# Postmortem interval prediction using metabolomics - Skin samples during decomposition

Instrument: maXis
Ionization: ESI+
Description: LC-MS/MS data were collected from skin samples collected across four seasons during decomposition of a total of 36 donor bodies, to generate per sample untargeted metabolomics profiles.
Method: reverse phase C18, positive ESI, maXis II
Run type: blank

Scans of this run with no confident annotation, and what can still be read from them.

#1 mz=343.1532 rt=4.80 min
105.034; 24 C7H5O+
106.040; 3
163.075; 100 C10H11O2+
164.079; 16
211.107; 3
218.132; 3
299.203; 2
324.976; 3
341.071; 2
Result: [M+H]+ of C20H22O5; best candidate, uncertain: Di(propylene glycol) dibenzoate, CC(COCC(C)OC(=O)c1ccccc1)OC(=O)c1ccccc1. Class: Benzene and substituted derivatives.
Candidates for C20H22O5 [M+H]+, with the chance of each: 0.61 Di(propylene glycol) dibenzoate, CC(COCC(C)OC(=O)c1ccccc1)OC(=O)c1ccccc1; 0.11 2-(2-benzoyloxypropoxy)propyl benzoate, CC(COC(=O)c1ccccc1)OCC(C)OC(=O)c1ccccc1; 0.10 3-(3-benzoyloxypropoxy)propyl benzoate, O=C(OCCCOCCCOC(=O)c1ccccc1)c1ccccc1; 0.09 2-(1-benzoyloxypropan-2-yloxy)propyl benzoate, CC(COC(=O)c1ccccc1)OC(C)COC(=O)c1ccccc1; 0.09 none of these

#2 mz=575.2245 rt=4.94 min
233.070; 6
261.111; 28
262.113; 11
263.119; 5
297.106; 3
337.105; 83
338.067; 7
338.112; 17
339.110; 5 C16H19O8+
357.245; 3
365.035; 4
365.136; 100
366.081; 5
366.138; 22
Result: C31H36NaO9+; most likely C31H36O9 as [M+Na]+. No structure assigned.

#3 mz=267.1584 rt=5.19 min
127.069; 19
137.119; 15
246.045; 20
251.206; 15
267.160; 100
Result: Ion formula probably C15H23O4+. A better scan would help confirm this.

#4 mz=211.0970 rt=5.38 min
83.987; 9
85.031; 8
105.029; 29
132.036; 2
148.946; 12
149.060; 100 C9H9O2+ (*CCOC(=O)c1ccccc1)
150.057; 9
Result: [M+H]+ of C11H14O4, probably 2-(2-Hydroxyethoxy)ethyl benzoate, O=C(OCCOCCO)c1ccccc1. A better scan would help confirm this.
Candidates for C11H14O4 [M+H]+, with the chance of each: 0.77 2-(2-Hydroxyethoxy)ethyl benzoate, O=C(OCCOCCO)c1ccccc1; 0.23 none of these

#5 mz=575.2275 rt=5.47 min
78.034; 5
233.082; 19 C13H13O4+
261.112; 34
262.119; 7
265.129; 5 C11H21O7+
281.127; 5
337.054; 6
337.105; 67
338.112; 20
339.114; 10
364.933; 5
365.028; 7
365.137; 100
366.141; 20
Result: C31H36NaO9+; most likely C31H36O9 as [M+Na]+. No structure assigned.

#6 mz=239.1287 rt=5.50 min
83.094; 21
105.028; 21
132.037; 5
163.035; 14
163.075; 100 C10H11O2+
175.098; 20 C8H15O4+
Result: C13H19O4+; most likely C13H18O4 as [M+H]+. No structure assigned. Class: Benzene and substituted derivatives. A better scan would help confirm this.

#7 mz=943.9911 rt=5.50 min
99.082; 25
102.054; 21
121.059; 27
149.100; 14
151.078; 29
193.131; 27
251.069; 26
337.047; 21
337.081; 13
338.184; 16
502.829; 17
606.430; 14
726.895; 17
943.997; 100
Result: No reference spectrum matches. No confident formula. By mass alone: 102.054 C4H8NO2+, 99.082 C6H11O+.

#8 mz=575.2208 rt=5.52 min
208.149; 5
213.112; 5
233.065; 12
259.114; 4
261.106; 34
262.098; 7
262.122; 4
337.103; 60 C18H18NaO5+
338.109; 14
339.110; 7
365.046; 5
365.135; 100
366.143; 33
367.148; 7
Result: C31H36NaO9+; most likely C31H36O9 as [M+Na]+. No structure assigned.

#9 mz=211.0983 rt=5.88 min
105.038; 28
131.046; 6
149.060; 100 C9H9O2+ (*CCOC(=O)c1ccccc1)
150.061; 7
Result: [M+H]+ of C11H14O4, probably 2-(2-Hydroxyethoxy)ethyl benzoate, O=C(OCCOCCO)c1ccccc1. Class: Benzene and substituted derivatives. A better scan would help confirm this.
Candidates for C11H14O4 [M+H]+, with the chance of each: 0.74 2-(2-Hydroxyethoxy)ethyl benzoate, O=C(OCCOCCO)c1ccccc1; 0.26 none of these

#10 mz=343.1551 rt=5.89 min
99.031; 4
104.969; 3
105.036; 19
123.121; 3
163.026; 3
163.076; 100 C10H11O2+
164.032; 4
164.071; 13
231.192; 4
306.258; 4
327.082; 3
341.062; 3
Result: [M+H]+ of C20H22O5; best candidate, uncertain: Di(propylene glycol) dibenzoate, CC(COCC(C)OC(=O)c1ccccc1)OC(=O)c1ccccc1. A better scan would help confirm this.
Candidates for C20H22O5 [M+H]+, with the chance of each: 0.54 Di(propylene glycol) dibenzoate, CC(COCC(C)OC(=O)c1ccccc1)OC(=O)c1ccccc1; 0.07 2-(2-benzoyloxypropoxy)propyl benzoate, CC(COC(=O)c1ccccc1)OCC(C)OC(=O)c1ccccc1; 0.06 3-(3-benzoyloxypropoxy)propyl benzoate, O=C(OCCCOCCCOC(=O)c1ccccc1)c1ccccc1; 0.33 none of these

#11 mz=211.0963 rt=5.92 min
105.033; 21 C7H5O+ benzoyl
109.052; 13
149.061; 100 C9H9O2+ (*CCOC(=O)c1ccccc1)
157.095; 10
Result: [M+H]+ of C11H14O4, probably 2-(2-Hydroxyethoxy)ethyl benzoate, O=C(OCCOCCO)c1ccccc1. Class: Benzene and substituted derivatives.
Candidates for C11H14O4 [M+H]+, with the chance of each: 0.71 2-(2-Hydroxyethoxy)ethyl benzoate, O=C(OCCOCCO)c1ccccc1; 0.29 none of these

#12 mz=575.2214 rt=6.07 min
233.045; 4 C12H9O5+
233.081; 20
261.064; 8
261.111; 44
310.741; 5
337.110; 83 C20H17O5+
338.112; 15
365.018; 7
365.139; 100
366.140; 12
367.294; 4
368.764; 5
401.012; 5
501.310; 5
Result: C31H36NaO9+; most likely C31H36O9 as [M+Na]+. No structure assigned.

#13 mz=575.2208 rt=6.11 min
105.033; 3
233.084; 9
243.100; 3
259.093; 7 C13H16NaO4+
261.111; 23
337.008; 7
337.105; 72
338.073; 5
338.104; 15
339.098; 7 C21H16NaO3+
365.024; 4
365.138; 100
366.060; 3
366.136; 25
Result: C31H36NaO9+; most likely C31H36O9 as [M+Na]+. No structure assigned.

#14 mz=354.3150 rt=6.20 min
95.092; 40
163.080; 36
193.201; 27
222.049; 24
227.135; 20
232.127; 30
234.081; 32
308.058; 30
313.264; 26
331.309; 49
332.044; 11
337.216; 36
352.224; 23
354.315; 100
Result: Ion formula probably C23H41NNa+. This ion alone may not settle the call. Much of the strong signal is not assigned to this ion.

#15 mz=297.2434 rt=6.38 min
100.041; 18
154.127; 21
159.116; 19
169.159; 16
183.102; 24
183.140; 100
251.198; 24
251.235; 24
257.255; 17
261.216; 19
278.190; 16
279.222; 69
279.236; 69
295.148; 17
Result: Ion formula C18H33O3+; adduct and structure open. A better scan would help confirm this.

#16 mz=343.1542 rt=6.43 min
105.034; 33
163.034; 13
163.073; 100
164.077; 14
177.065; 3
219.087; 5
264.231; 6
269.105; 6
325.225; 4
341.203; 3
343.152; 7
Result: Ion formula C20H23O5+; adduct and structure open. A better scan would help confirm this. Much of the strong signal is not assigned to this ion.

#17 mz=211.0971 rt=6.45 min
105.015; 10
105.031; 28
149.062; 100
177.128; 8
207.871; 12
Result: Ion formula probably C11H15O4+. Much of the strong signal is not assigned to this ion.

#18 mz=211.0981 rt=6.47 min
79.870; 7
99.114; 16
100.120; 12
105.033; 74 C7H5O+ benzoyl
113.121; 15
149.030; 21
149.059; 100 C9H9O2+ (*CCOC(=O)c1ccccc1)
150.086; 3
Result: [M+H]+ of C11H14O4, probably 2-(2-Hydroxyethoxy)ethyl benzoate, O=C(OCCOCCO)c1ccccc1. Class: Benzene and substituted derivatives. A better scan would help confirm this.
Candidates for C11H14O4 [M+H]+, with the chance of each: 0.71 2-(2-Hydroxyethoxy)ethyl benzoate, O=C(OCCOCCO)c1ccccc1; 0.29 none of these

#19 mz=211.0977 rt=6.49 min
99.115; 16
105.031; 36
141.091; 13 C8H13O2+
148.995; 3
149.059; 100 C9H9O2+ (*CCOC(=O)c1ccccc1)
150.067; 19
175.082; 10
189.977; 11
193.123; 11
211.094; 12
Result: [M+H]+ of C11H14O4, probably 2-(2-Hydroxyethoxy)ethyl benzoate, O=C(OCCOCCO)c1ccccc1. Class: Benzene and substituted derivatives.
Candidates for C11H14O4 [M+H]+, with the chance of each: 0.73 2-(2-Hydroxyethoxy)ethyl benzoate, O=C(OCCOCCO)c1ccccc1; 0.27 none of these

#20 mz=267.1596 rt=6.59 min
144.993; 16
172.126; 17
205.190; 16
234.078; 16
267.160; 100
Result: Ion formula C15H23O4+; adduct and structure open. A better scan would help confirm this.

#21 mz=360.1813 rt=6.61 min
95.083; 2
102.961; 8
105.033; 18 C7H5O+
163.075; 100 C10H11O2+
164.057; 11 C5H10NO5+
164.078; 9
165.082; 17
199.120; 16
245.101; 7
286.176; 4
299.021; 10
358.380; 20
360.176; 8
Result: [M+NH4]+ of C20H22O5; best candidate, uncertain: Di(propylene glycol) dibenzoate, CC(COCC(C)OC(=O)c1ccccc1)OC(=O)c1ccccc1. Class: Benzene and substituted derivatives.
Candidates for C20H22O5 [M+NH4]+, with the chance of each: 0.56 Di(propylene glycol) dibenzoate, CC(COCC(C)OC(=O)c1ccccc1)OC(=O)c1ccccc1; 0.12 2-(2-benzoyloxypropoxy)propyl benzoate, CC(COC(=O)c1ccccc1)OCC(C)OC(=O)c1ccccc1; 0.06 2-(1-benzoyloxypropan-2-yloxy)propyl benzoate, CC(COC(=O)c1ccccc1)OC(C)COC(=O)c1ccccc1; 0.04 3-(3-benzoyloxypropoxy)propyl benzoate, O=C(OCCCOCCCOC(=O)c1ccccc1)c1ccccc1; 0.22 none of these

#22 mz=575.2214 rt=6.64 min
224.812; 6
231.015; 6 C8H7O8+
233.077; 24 C11H14NaO4+
235.081; 6
261.112; 54
262.121; 11
265.126; 7 C11H21O7+
337.102; 65 C18H18NaO5+
338.111; 22
365.112; 43 C23H18NaO3+
365.138; 100
366.136; 31
421.238; 9
573.353; 7
Result: C31H36NaO9+; most likely C31H36O9 as [M+Na]+. No structure assigned.

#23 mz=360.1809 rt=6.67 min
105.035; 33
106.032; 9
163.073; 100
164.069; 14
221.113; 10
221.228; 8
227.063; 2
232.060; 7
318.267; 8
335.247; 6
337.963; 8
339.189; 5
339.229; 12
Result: Ion formula C20H26NO5+; adduct and structure open. A better scan would help confirm this. Much of the strong signal is not assigned to this ion.

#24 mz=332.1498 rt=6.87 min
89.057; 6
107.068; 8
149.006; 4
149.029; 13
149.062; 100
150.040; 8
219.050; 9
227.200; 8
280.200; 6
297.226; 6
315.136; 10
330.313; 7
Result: Ion formula C18H22NO5+; adduct and structure open. A better scan would help confirm this. Much of the strong signal is not assigned to this ion.

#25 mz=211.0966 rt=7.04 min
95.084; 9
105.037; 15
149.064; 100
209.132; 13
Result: Ion formula probably C11H15O4+. Much of the strong signal is not assigned to this ion.

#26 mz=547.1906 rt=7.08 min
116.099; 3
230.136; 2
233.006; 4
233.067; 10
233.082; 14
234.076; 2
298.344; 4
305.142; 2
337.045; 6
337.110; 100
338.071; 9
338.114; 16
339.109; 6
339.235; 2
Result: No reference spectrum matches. Formula candidates: C26H31N2O11+, score 0.08.

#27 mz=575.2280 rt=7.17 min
233.083; 16 C13H13O4+
261.116; 72
262.112; 12
266.876; 5
337.105; 73
337.160; 5
337.251; 4
338.113; 22
364.948; 5
365.064; 6
365.136; 100
365.994; 4
366.140; 17
367.144; 9
Result: C31H36NaO9+; most likely C31H36O9 as [M+Na]+. No structure assigned.

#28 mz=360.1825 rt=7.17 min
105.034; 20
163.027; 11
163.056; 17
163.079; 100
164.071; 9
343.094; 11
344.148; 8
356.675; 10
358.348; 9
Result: Ion formula C20H26NO5+; adduct and structure open. A better scan would help confirm this. Much of the strong signal is not assigned to this ion.

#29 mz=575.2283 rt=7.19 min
233.073; 9
234.024; 4
261.111; 24
263.126; 8
265.142; 4
296.270; 7
337.105; 100
338.098; 6
351.274; 4
365.046; 9
365.134; 71 C20H22NaO5+
366.081; 4
366.134; 8
512.475; 5
Result: C31H36NaO9+; most likely C31H36O9 as [M+Na]+. No structure assigned. A better scan would help confirm this.
